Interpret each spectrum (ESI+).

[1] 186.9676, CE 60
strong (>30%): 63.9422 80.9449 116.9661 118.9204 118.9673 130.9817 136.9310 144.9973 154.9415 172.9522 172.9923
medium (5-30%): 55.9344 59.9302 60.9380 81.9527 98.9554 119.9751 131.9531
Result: Likely inorganic or metal-containing ion. Estimated probability 0.80. The spectrum may be mixed. Retention time: 13.5 min.

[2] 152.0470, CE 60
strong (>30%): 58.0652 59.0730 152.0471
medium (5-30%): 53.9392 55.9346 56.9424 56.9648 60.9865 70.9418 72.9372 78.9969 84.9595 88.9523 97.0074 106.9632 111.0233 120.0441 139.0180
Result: Ranked ion formulas (unconfirmed): C4H11NO3P+, score 0.09. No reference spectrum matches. Retention time: 14.1 min.

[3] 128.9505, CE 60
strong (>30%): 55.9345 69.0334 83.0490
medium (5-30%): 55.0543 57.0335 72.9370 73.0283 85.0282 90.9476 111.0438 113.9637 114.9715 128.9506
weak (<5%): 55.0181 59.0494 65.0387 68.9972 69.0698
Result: Likely inorganic or metal-containing ion. This scan alone may not settle the call. Estimated probability 0.78. The spectrum may be mixed. Retention time: 14.5 min.

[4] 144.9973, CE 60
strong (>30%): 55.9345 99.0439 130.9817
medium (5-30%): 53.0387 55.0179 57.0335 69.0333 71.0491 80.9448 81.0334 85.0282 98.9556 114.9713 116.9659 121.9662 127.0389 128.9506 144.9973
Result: Likely inorganic or metal-containing ion. This scan alone may not settle the call. Estimated probability 0.78. The spectrum may be mixed. Retention time: 15.0 min.

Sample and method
Acquired on: Thermo Q Exactive Orbitrap
Study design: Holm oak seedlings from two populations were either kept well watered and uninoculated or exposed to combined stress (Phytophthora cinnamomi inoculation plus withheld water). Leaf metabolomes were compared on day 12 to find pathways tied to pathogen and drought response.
Method: positive mode
Run type: standard
Material: cytokinins mix
Sample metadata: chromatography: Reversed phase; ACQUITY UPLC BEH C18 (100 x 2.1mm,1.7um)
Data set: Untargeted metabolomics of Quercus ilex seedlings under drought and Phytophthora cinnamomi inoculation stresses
